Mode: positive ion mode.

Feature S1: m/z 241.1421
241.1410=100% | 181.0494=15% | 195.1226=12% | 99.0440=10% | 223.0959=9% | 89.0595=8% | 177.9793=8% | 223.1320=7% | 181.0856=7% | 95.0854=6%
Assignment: Precursor loses H2O to 223.1320, C6H10O4 to 95.0854. By mass alone: 99.0440 C5H7O2+, 95.0854 C7H11+, 89.0595 C4H9O2+. Elutes at 1.6 min.

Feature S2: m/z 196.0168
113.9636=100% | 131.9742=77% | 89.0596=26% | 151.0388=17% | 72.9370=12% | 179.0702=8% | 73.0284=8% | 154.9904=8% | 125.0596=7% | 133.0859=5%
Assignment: Likely iron adduct ion: FeC6H10N3O+. (p = 0.52). Elutes at 1.8 min.

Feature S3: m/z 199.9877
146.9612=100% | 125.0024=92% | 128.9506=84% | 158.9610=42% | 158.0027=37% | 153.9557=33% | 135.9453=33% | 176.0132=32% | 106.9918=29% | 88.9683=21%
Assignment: Likely iron adduct ion: FeC5H8N2O3+. (p = 0.95). Elutes at 1.6 min.

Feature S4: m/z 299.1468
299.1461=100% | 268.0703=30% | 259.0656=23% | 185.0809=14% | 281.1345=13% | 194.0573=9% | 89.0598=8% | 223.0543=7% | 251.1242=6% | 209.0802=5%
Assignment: Assigned ions: 185.0809 C9H13O4+, 89.0598 C4H9O2+. Best ion formula, uncertain: C13H24NaO6+. Elutes at 1.7 min.

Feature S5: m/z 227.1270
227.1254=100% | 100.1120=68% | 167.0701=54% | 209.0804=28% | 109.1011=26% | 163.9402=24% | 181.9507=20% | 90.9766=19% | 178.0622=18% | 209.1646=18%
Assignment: By mass alone: 109.1011 C8H13+. Elutes at 1.9 min.

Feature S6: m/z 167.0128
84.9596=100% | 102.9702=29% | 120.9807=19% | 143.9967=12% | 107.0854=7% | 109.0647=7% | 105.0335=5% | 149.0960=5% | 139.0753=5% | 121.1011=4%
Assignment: Reads as inorganic or metal-containing ion. (p = 0.80). Elutes at 1.7 min.

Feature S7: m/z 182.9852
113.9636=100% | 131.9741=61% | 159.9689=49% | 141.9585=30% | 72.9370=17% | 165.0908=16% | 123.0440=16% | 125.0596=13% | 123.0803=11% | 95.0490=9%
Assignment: Likely iron adduct ion: FeC5H7N2O2+. This scan alone may not settle the call. (p = 0.86). Elutes at 1.8 min.

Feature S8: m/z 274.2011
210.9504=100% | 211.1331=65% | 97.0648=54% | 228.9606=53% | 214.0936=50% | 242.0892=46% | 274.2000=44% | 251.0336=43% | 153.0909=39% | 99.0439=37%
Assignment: Ion C14H28NO4+, likely [M+NH4]+ of C14H24O4; structure open. Elutes at 1.8 min.

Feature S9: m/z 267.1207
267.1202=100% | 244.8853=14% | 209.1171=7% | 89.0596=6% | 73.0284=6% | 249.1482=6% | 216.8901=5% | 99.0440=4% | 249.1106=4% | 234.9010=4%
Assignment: Precursor loses H2O to 249.1106. Ion C12H20NaO5+, likely [M+Na]+ of C12H20O5; structure open. This scan alone may not settle the call. (p = 0.77). Elutes at 1.8 min.

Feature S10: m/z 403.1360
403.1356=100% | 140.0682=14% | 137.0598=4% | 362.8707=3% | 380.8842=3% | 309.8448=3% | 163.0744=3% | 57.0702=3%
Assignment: Best ion formula, uncertain: C19H24NaO8+. Another ion of the same compound would help confirm this. Elutes at 1.7 min.

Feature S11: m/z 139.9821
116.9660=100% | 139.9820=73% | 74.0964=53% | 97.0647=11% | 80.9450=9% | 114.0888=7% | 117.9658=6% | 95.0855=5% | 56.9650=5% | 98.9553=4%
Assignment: Reads as inorganic or metal-containing ion. This scan alone may not settle the call. (p = 0.78). Elutes at 1.6 min.

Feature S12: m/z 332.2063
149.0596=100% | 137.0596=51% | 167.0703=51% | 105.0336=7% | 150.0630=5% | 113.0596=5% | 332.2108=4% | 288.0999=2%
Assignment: Ion C16H30NO6+, likely [M+NH4]+ of C16H26O6; structure open. This scan alone may not settle the call. (p = 0.72). Elutes at 1.8 min.

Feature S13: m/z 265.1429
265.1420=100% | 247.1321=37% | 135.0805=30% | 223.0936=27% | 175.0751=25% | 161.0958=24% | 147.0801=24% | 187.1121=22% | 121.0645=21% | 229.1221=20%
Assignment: Precursor loses H2O to 247.1321, 2 H2O to 229.1221. Fragment formulas: 247.1321 C15H19O3+, 175.0751 C11H11O2+, 135.0805 C9H11O+. Ion C15H21O4+, likely [M+H]+ of C15H20O4; structure open. (p = 0.83). Elutes at 1.6 min.

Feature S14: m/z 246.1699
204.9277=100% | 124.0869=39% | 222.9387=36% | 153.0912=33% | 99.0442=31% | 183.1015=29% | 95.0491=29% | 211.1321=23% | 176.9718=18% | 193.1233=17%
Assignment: Precursor loses H2O + NH3 to 211.1321. Ion formula C12H24NO4+; adduct and structure open. This scan alone may not settle the call. Elutes at 1.8 min.

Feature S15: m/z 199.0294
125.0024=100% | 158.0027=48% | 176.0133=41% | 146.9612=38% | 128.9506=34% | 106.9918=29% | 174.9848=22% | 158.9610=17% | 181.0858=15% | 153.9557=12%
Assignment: No annotation. Elutes at 1.8 min.

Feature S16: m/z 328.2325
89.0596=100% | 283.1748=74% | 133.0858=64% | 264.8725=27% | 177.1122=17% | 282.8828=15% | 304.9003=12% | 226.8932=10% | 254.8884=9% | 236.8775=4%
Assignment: Precursor loses C2H7N to 283.1748. Main product ions: 283.1748 C12H27O7+, 89.0596 C4H9O2+. Best ion formula, uncertain: C14H34NO7+. Class: Organooxygen compounds. (p = 0.71). Elutes at 1.7 min.
Structure candidates for C14H30O7 [M+NH4]+, most likely first: CCOCCOCCOCCOCCOCCOCCO: 28%; CCC(O)COCCOCCOCCOCCOCCO: 7%; other: 65%

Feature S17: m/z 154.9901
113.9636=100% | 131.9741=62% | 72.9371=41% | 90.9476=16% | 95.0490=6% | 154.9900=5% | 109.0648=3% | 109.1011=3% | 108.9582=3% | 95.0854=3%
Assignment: Reads as inorganic or metal-containing ion. (p = 0.80). Elutes at 1.7 min.

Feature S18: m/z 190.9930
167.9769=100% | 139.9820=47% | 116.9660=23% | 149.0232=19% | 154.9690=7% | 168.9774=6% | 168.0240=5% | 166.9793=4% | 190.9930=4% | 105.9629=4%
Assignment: Reads as inorganic or metal-containing ion. (p = 0.80). Elutes at 1.9 min.

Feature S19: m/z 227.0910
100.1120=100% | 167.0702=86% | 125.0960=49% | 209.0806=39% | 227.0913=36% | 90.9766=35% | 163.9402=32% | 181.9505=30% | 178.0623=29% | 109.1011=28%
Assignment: Precursor loses H2O to 209.0806, C2H4O2 to 167.0702. Peaks explained: 209.0806 C11H13O4+, 167.0702 C9H11O3+. Ion C11H15O5+, likely [M+H]+ of C11H14O5; structure open. (p = 0.76). Elutes at 1.7 min.

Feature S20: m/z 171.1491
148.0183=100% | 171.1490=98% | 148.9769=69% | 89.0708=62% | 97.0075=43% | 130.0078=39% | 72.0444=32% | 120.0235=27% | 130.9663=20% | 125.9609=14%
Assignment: Ion formula C9H19N2O+; adduct and structure open. This scan alone may not settle the call. Much of the strong signal is not assigned to this ion. Elutes at 1.8 min.

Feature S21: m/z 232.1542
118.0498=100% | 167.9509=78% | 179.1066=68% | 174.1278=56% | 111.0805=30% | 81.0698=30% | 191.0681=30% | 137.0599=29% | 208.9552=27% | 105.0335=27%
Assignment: Fragments: 179.1066 C11H15O2+, 111.0805 C7H11O+, 81.0698 C6H9+. Best ion formula, uncertain: C11H22NO4+. (p = 0.81). Elutes at 1.7 min.

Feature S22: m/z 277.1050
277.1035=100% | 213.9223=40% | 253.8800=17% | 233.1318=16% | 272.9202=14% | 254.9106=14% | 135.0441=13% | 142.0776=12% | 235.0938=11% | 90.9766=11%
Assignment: Precursor loses C2H2O to 235.0938. Best ion formula, uncertain: C13H18NaO5+. This scan alone may not settle the call. Elutes at 1.7 min.

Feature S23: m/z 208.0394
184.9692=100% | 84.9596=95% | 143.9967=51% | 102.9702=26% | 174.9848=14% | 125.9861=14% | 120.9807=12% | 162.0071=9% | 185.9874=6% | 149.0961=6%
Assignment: No confident match or formula. Elutes at 1.8 min.

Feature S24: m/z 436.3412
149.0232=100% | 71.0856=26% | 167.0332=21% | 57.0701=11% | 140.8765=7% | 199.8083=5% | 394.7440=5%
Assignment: Fragment formulas: 149.0232 C8H5O3+, 71.0856 C5H11+. Ion C26H46NO4+, likely [M+NH4]+ of C26H42O4; structure open. Class: Benzene and substituted derivatives. (p = 0.92). Elutes at 1.5 min.
Structure candidates for C26H42O4 [M+NH4]+, most likely first: Dinonyl phthalate, CCCCCCCCCOC(=O)c1ccccc1C(=O)OCCCCCCCCC: 11%; Octyl decyl phthalate, CCCCCCCCCCOC(=O)c1ccccc1C(=O)OCCCCCCCC: 5%; 1-O-heptyl 2-O-undecyl benzene-1,2-dicarboxylate, CCCCCCCCCCCOC(=O)c1ccccc1C(=O)OCCCCCCC: 4%; bis(2-ethylheptyl) benzene-1,2-dicarboxylate, CCCCCC(CC)COC(=O)c1ccccc1C(=O)OCC(CC)CCCCC: 3%; other: 77%

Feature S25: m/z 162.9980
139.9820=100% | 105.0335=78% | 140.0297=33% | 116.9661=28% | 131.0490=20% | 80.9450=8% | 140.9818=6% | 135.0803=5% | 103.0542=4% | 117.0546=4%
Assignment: Reads as inorganic or metal-containing ion. This scan alone may not settle the call. (p = 0.78). Elutes at 1.9 min.

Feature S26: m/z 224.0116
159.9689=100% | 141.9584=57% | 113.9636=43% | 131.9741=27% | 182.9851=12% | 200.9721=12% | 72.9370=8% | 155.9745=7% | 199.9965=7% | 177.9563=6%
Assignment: Reads as inorganic or metal-containing ion. (p = 0.80). Elutes at 1.9 min.

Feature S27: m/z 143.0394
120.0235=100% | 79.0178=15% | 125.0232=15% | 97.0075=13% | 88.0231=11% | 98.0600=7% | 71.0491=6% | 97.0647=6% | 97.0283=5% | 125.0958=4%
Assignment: By mass alone: 98.0600 C5H8NO+, 97.0647 C6H9O+, 71.0491 C4H7O+. Elutes at 1.7 min.

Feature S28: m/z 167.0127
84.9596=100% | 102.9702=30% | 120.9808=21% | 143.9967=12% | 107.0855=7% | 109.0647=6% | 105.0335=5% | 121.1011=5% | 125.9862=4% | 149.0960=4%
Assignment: Reads as inorganic or metal-containing ion. (p = 0.80). Elutes at 1.8 min.

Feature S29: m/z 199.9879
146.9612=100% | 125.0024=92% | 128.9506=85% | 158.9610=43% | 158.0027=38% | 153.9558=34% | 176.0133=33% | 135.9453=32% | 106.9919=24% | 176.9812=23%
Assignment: Likely iron adduct ion: FeC5H8N2O3+. (p = 0.95). Elutes at 1.8 min.

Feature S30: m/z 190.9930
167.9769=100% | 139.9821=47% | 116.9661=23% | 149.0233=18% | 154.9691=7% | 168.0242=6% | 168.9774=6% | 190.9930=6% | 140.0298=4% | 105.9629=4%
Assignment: Reads as inorganic or metal-containing ion. (p = 0.80). Elutes at 1.7 min.

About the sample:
Mass spectrometer: Q Exactive
Method: C18 positive ESI Q Exactive Plus
Run type: blank
Dataset: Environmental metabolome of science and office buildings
Tags: built environment
